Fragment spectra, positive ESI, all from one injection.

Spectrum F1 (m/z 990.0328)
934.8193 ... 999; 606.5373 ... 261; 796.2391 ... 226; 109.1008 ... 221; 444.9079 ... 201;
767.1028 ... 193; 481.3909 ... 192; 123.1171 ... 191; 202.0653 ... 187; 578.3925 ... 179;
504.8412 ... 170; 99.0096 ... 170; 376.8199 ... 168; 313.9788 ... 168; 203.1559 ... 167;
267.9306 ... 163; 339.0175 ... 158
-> Fragments with one fitting formula: 123.1171 C9H15+, 109.1008 C8H13+. Eluted at 4424 s.

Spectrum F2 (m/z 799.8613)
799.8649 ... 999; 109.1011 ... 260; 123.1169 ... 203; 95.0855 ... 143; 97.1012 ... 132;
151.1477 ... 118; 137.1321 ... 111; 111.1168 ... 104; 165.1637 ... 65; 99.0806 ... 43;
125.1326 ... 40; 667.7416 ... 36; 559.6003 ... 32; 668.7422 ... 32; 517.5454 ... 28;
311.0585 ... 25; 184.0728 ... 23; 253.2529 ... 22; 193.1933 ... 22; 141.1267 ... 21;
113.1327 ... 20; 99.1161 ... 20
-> Fragments with one fitting formula: 165.1637 C12H21+, 151.1477 C11H19+, 137.1321 C10H17+, 125.1326 C9H17+, 123.1169 C9H15+, 113.1327 C8H17+, 111.1168 C8H15+, 109.1011 C8H13+, 99.1161 C7H15+, 97.1012 C7H13+, 95.0855 C7H11+. Eluted at 4428 s.

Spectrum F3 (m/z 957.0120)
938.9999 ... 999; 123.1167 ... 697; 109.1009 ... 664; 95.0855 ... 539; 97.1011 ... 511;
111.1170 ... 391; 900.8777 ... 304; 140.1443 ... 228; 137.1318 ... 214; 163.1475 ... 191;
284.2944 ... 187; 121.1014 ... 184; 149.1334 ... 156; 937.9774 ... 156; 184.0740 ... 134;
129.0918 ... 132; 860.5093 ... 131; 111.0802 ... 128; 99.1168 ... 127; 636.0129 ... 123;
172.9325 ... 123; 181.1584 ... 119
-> Precursor loses H2O to 938.9999. Fragments with one fitting formula: 163.1475 C12H19+, 149.1334 C11H17+, 140.1443 C9H18N+, 137.1318 C10H17+, 129.0918 C7H13O2+, 123.1167 C9H15+, 121.1014 C9H13+, 111.1170 C8H15+, 109.1009 C8H13+, 99.1168 C7H15+, 97.1011 C7H13+, 95.0855 C7H11+. Eluted at 4429 s.

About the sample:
Source: Homo sapiens
Instrument: LTQ Orbitrap Velos
Preparation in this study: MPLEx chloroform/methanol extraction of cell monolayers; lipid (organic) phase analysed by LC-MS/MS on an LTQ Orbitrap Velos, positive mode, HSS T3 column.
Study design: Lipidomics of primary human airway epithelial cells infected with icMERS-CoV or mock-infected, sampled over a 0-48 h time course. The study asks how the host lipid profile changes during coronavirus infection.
Treatment: mock infection
Time: 24 h
Material: primary human airway epithelial cells
Method: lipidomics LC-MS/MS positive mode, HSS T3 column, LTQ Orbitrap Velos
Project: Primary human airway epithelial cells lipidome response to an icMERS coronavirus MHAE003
